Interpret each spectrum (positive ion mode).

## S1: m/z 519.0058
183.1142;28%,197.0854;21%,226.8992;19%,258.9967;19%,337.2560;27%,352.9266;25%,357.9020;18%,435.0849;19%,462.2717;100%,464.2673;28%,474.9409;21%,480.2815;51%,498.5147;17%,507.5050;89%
No confident formula. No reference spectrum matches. RT 5.0 min.

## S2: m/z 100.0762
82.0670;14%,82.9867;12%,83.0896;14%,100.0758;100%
Mass differences fit H2O to 82.0670. The ion is C5H10NO+. A better scan would help confirm this. RT 1.2 min.

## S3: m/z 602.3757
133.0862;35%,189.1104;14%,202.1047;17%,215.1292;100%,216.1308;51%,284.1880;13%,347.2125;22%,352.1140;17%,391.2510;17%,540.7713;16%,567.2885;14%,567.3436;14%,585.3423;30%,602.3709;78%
No confident formula. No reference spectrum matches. RT 4.8 min.

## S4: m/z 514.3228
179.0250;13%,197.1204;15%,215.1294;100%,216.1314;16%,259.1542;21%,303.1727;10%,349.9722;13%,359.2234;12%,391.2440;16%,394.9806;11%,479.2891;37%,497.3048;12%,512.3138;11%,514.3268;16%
Likely formula C23H44O11 ([M+NH4]+, ion C23H48NO11+). A better scan would help confirm this. RT 4.7 min.
Candidates for C23H44O11 [M+NH4]+, with the chance of each: O=C(O)CCCCCCCC(=O)OCCOCCOCCOCCOCCOCCOCCO (in silico) (16%) | not listed (84%)

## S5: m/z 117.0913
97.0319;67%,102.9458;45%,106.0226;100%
Likely formula C6H12O2 ([M+H]+, ion C6H13O2+). Some main peaks are unassigned, so the spectrum may be mixed. RT 2.5 min.

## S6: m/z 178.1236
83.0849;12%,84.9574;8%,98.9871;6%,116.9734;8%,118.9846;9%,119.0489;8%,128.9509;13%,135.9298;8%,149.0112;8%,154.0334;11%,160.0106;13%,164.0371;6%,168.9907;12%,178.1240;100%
Best ion formula, uncertain: C11H16NO+. A better scan would help confirm this. RT 1.8 min.

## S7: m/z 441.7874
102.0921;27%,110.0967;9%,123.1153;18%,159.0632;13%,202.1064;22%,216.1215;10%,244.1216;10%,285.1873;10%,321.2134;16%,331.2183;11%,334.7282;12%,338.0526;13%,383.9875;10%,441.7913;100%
Small ions: 110.0967 C7H12N+, 102.0921 C5H12NO+. No confident formula. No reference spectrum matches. RT 3.0 min.

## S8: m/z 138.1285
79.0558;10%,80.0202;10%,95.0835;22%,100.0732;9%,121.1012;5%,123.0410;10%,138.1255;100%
Mass differences fit NH3 to 121.1012, C3H9N to 79.0558. Small ions: 121.1012 C9H13+. No confident formula. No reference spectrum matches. RT 5.2 min.

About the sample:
Organism or sample type: Homo sapiens
Mass spectrometer: maXis 4G
Preparation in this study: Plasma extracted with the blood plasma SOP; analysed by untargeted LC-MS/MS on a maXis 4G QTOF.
Clinical group: healthy
Material: blood plasma
Dataset: Nobel twin study blood plasma
Accession: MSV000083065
